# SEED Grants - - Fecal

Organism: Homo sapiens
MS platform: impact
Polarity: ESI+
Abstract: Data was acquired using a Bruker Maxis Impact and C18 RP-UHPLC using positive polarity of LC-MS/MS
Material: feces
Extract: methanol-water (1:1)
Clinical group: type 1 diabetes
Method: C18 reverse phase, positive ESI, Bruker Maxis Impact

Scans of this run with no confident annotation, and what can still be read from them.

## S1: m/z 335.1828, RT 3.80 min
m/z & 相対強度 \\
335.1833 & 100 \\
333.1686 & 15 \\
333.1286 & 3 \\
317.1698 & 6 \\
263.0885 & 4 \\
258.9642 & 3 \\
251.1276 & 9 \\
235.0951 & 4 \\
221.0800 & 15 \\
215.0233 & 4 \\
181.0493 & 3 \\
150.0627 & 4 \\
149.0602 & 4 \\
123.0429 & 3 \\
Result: Best ion formula, uncertain: C17H28NaO5+. This spectrum alone may not be enough to confirm it.
Annotated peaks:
149.0602 C9H9O2+
221.0800 C10H14NaO4+
235.0951 C11H16NaO4+
263.0885 C12H16NaO5+ (C5H12 lost)
317.1698 C17H26NaO4+ (H2O lost)
335.1833 C17H28NaO5+ precursor

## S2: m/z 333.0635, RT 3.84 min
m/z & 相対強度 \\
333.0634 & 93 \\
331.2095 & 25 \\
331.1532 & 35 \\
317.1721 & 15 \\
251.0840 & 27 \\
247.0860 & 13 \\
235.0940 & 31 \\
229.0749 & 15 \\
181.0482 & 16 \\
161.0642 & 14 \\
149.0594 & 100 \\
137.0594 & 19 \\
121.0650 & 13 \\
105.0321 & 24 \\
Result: Likely inorganic or metal-containing ion. A better scan would help confirm this.

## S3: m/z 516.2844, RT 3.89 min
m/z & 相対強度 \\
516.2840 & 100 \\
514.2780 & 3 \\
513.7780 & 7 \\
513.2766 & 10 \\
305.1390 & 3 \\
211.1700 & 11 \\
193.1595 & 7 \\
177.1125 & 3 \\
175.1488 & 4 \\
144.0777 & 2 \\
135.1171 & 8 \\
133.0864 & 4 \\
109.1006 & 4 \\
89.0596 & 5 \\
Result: By mass alone: 89.0596 C4H9O2+. No confident formula. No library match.

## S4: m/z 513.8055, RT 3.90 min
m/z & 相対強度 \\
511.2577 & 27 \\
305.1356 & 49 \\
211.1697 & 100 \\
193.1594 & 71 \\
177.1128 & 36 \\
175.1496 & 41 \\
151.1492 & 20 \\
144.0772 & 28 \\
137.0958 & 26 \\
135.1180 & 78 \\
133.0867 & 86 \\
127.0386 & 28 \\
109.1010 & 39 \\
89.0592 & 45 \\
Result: By mass alone: 151.1492 C11H19+, 135.1180 C10H15+, 89.0592 C4H9O2+. No confident formula. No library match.

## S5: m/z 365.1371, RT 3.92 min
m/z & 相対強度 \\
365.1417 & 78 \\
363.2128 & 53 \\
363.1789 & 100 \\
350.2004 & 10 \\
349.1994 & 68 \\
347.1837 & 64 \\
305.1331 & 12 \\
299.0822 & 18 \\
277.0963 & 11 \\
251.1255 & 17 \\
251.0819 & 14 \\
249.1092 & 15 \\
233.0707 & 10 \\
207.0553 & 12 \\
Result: Ion formula C20H22NaO5+; adduct and structure open. This ion alone may not settle the call.

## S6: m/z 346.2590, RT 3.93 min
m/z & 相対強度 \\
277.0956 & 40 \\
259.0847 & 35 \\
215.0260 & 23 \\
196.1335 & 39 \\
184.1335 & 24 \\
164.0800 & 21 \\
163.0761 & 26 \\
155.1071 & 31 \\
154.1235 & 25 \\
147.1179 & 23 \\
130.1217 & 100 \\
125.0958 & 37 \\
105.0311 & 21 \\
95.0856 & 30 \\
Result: C18H36NO5+; most likely C18H35NO5 as [M+H]+. No structure assigned. A better scan would help confirm this.
Annotated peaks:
95.0856 C7H11+
125.0958 C8H13O+
130.1217 C7H16NO+
147.1179 C11H15+
154.1235 C9H16NO+
155.1071 C9H15O2+
163.0761 C10H11O2+
184.1335 C10H18NO2+

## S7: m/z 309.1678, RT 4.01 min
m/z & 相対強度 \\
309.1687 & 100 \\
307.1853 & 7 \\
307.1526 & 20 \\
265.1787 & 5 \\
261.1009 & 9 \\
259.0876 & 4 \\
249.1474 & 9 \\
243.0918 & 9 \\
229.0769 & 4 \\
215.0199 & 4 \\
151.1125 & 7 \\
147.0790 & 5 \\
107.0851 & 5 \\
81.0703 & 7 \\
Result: Neutral losses: CO2 to 265.1787, C2H4O2 to 249.1474. No confident formula. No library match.

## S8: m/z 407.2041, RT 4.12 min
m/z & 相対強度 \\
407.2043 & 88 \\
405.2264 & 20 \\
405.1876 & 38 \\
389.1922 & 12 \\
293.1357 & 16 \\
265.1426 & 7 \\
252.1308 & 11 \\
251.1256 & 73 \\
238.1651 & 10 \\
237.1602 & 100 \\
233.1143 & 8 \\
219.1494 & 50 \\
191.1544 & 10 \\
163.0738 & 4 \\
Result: C20H32NaO7+; most likely C20H32O7 as [M+Na]+. No structure assigned. A better scan would help confirm this.
Annotated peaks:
233.1143 C12H18NaO3+
389.1922 C20H30NaO6+ (H2O lost)
407.2043 C20H32NaO7+ precursor

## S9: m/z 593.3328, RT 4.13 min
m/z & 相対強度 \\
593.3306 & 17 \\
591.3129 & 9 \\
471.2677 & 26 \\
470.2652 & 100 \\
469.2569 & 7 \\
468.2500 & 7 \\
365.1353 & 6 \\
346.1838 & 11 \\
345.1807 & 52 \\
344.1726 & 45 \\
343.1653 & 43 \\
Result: C33H45N4O6+; most likely C33H44N4O6 as [M+H]+. No structure assigned. Class: Tetrapyrroles and derivatives. A better scan would help confirm this.
Chance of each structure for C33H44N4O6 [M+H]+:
CCC1=C(C)C(=O)NC1CC1=NC(=Cc2[nH]c(CC3NC(=O)C(CC)C3C)c(C)c2CCC(=O)O)C(CCC(=O)O)=C1C (in silico), p=0.10
CCC=C(C)C(Cc1[nH]c(C=C2N=C(CC3NC(=O)C(C)=C3CC)C(C)=C2CCC(=O)O)c(CCC(=O)O)c1C)NC=O, p=0.03
not listed, p=0.87
Annotated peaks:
365.1353 C22H21O5+
469.2569 C28H37O6+
593.3306 C33H45N4O6+ precursor

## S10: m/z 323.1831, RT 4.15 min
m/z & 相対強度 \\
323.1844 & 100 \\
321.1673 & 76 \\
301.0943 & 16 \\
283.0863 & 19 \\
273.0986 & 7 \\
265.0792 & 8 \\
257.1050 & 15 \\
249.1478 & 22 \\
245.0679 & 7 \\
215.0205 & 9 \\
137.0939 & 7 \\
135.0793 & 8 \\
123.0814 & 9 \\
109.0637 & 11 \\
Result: Best ion formula, uncertain: C16H28NaO5+. A better scan would help confirm this.

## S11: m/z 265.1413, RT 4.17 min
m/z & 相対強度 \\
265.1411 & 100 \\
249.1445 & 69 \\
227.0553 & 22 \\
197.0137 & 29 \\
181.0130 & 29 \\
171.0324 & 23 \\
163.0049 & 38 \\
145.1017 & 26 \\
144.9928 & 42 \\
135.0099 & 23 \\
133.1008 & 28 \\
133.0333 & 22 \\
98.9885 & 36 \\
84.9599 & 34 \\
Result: Best ion formula, uncertain: C15H21O4+. A better scan would help confirm this. Much of the strong signal is not assigned to this ion.

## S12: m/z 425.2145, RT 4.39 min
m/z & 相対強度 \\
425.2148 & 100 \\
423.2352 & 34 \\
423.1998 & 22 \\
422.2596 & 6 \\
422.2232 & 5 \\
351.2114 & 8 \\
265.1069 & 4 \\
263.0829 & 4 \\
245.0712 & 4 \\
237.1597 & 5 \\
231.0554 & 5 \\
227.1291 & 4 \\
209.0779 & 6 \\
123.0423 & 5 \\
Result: Neutral losses: C2H2O3 to 351.2114. No confident formula. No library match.

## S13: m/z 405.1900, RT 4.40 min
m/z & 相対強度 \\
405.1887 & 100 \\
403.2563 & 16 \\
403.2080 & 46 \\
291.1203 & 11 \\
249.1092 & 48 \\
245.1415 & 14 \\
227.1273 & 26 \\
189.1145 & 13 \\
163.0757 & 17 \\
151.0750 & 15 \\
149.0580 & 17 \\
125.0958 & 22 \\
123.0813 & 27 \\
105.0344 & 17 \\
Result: No confident formula. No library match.

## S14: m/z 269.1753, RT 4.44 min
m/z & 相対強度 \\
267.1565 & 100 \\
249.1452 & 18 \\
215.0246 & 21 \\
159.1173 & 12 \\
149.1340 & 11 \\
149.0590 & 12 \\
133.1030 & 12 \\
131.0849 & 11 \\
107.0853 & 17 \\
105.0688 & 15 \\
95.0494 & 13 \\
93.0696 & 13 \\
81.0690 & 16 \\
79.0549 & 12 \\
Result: Best ion formula, uncertain: C15H25O4+. A better scan would help confirm this.

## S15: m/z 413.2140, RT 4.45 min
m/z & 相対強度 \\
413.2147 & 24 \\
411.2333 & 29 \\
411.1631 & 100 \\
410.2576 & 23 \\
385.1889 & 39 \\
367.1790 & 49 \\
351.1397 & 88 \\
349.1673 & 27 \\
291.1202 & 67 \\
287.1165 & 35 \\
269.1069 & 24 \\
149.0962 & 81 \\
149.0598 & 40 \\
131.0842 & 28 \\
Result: Best ion formula, uncertain: C19H34NaO8+. This ion alone may not settle the call.

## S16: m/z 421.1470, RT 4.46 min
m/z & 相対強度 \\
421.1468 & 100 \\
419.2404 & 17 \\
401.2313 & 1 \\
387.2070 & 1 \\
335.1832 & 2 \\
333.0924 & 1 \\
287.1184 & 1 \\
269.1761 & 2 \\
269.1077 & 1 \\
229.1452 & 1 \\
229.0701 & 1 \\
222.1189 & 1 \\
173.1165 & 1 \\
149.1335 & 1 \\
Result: Ion formula C19H26NaO9+; adduct and structure open. This ion alone may not settle the call.

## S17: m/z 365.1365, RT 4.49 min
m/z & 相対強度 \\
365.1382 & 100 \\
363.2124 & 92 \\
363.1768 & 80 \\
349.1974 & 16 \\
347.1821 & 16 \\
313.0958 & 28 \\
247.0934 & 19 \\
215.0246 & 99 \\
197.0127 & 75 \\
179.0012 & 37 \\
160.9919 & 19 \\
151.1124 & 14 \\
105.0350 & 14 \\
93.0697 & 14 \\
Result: Best ion formula, uncertain: C20H22NaO5+. This ion alone may not settle the call. Much of the strong signal is not assigned to this ion.

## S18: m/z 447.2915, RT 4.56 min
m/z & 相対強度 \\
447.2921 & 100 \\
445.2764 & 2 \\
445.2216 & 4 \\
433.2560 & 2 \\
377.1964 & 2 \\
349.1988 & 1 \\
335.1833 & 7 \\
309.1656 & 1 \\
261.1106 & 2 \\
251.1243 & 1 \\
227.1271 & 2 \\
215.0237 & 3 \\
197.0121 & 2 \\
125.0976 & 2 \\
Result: No confident formula. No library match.

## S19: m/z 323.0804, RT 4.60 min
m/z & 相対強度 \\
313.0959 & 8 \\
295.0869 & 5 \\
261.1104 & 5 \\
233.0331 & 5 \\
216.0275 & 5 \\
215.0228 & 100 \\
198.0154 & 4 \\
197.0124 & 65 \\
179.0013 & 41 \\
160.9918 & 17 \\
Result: Likely metal adduct ion.

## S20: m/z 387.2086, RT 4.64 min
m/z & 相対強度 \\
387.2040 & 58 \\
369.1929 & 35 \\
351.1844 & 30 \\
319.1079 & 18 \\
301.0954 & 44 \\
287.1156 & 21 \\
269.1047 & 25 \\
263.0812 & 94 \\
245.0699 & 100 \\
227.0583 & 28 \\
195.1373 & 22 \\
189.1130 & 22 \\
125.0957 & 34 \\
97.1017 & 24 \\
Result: Neutral losses: 2 H2O to 351.1844. By mass alone: 97.1017 C7H13+. Formula candidates: C25H27N2O2+ (score 0.31, explains 92%). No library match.

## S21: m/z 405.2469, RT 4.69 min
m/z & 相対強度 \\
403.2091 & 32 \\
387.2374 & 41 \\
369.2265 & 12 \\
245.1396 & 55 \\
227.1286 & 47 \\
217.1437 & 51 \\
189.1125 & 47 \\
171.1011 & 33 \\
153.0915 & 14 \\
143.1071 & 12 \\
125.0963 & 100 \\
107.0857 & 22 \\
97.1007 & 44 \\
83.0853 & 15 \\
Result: Best ion formula, uncertain: C20H37O8+.
Annotated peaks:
83.0853 C6H11+
97.1007 C7H13+
107.0857 C8H11+
125.0963 C8H13O+
143.1071 C8H15O2+
153.0915 C9H13O2+
171.1011 C9H15O3+
189.1125 C9H17O4+
217.1437 C11H21O4+
227.1286 C12H19O4+
245.1396 C12H21O5+
369.2265 C20H33O6+ (2 H2O lost)
387.2374 C20H35O7+ (H2O lost)

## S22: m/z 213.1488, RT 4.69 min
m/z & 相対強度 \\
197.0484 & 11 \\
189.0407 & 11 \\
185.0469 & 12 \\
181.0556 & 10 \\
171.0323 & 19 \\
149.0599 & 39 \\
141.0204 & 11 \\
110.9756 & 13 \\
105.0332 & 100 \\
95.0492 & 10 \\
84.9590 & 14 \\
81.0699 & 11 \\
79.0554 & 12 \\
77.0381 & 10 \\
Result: Best ion formula, uncertain: C12H21O3+.
Annotated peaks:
77.0381 C6H5+
79.0554 C6H7+
81.0699 C6H9+
95.0492 C6H7O+
105.0332 C7H5O+

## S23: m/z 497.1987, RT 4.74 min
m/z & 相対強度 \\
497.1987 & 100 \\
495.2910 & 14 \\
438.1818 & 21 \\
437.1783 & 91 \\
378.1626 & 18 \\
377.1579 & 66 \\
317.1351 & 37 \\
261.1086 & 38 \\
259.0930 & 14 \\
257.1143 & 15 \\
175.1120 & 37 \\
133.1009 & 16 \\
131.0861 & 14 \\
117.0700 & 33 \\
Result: Likely metal adduct ion.

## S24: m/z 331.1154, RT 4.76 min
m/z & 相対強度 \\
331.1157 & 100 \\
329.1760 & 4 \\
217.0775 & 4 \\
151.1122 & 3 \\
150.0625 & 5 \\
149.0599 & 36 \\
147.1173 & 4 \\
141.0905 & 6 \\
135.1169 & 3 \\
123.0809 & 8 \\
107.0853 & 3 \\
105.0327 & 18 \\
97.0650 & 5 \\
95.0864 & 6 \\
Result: C18H19O6+; most likely C18H18O6 as [M+H]+. No structure assigned. A better scan would help confirm this.
Chance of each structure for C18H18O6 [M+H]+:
O=C(OCCOOCCOC(=O)c1ccccc1)c1ccccc1 (in silico), p=0.09
O=C(OCCOCCOC(=O)c1ccccc1O)c1ccccc1 (in silico), p=0.03
not listed, p=0.88
Annotated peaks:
95.0864 C7H11+
97.0650 C6H9O+
105.0327 C7H5O+
107.0853 C8H11+
123.0809 C8H11O+
135.1169 C10H15+
141.0905 C8H13O2+
147.1173 C11H15+
149.0599 C9H9O2+
151.1122 C10H15O+
331.1157 C18H19O6+ precursor

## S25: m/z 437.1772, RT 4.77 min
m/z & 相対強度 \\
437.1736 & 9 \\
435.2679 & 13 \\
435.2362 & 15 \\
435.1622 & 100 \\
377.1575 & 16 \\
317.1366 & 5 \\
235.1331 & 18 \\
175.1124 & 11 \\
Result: C20H30NaO9+; most likely C20H30O9 as [M+Na]+. No structure assigned.

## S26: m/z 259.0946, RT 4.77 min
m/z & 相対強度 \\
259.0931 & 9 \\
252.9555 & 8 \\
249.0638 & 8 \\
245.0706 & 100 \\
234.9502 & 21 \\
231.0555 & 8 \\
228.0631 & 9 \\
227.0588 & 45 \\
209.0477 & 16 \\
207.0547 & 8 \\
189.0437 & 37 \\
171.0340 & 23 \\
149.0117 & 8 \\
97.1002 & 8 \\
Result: Reads as iron adduct ion (FeC9H24O3Na+).

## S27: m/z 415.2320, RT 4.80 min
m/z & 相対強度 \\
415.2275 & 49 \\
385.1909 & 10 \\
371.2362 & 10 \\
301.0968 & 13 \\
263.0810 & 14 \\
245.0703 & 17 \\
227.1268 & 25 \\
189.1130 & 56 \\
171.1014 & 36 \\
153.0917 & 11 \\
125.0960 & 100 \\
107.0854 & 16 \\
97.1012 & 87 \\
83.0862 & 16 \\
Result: Best ion formula, uncertain: C21H35O8+.
Annotated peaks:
83.0862 C6H11+
97.1012 C7H13+
107.0854 C8H11+
125.0960 C8H13O+
153.0917 C9H13O2+
171.1014 C9H15O3+
189.1130 C9H17O4+
227.1268 C12H19O4+
385.1909 C19H29O8+ (C2H6 lost)

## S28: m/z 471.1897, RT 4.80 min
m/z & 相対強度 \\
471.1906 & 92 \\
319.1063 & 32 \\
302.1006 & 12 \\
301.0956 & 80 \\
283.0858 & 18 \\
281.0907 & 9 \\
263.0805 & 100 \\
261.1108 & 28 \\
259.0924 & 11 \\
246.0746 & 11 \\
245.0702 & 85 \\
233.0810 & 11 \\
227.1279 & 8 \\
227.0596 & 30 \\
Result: Formula candidates: C21H32N2O8P+ (score 0.15, explains 94%); C23H27N4O7+ (score 0.14, explains 94%). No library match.

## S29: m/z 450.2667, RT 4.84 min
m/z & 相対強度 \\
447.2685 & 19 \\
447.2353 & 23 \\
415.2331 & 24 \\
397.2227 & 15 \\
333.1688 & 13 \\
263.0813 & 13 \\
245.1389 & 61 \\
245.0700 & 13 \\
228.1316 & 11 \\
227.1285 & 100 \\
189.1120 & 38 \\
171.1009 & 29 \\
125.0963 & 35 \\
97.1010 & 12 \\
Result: Best ion formula, uncertain: C21H40NO9+.
Annotated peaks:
97.1010 C7H13+
125.0963 C8H13O+
171.1009 C9H15O3+
189.1120 C9H17O4+
227.1285 C12H19O4+
245.1389 C12H21O5+
333.1688 C19H25O5+
397.2227 C21H33O7+ (2 H2O + NH3 lost)
415.2331 C21H35O8+ (H2O + NH3 lost)
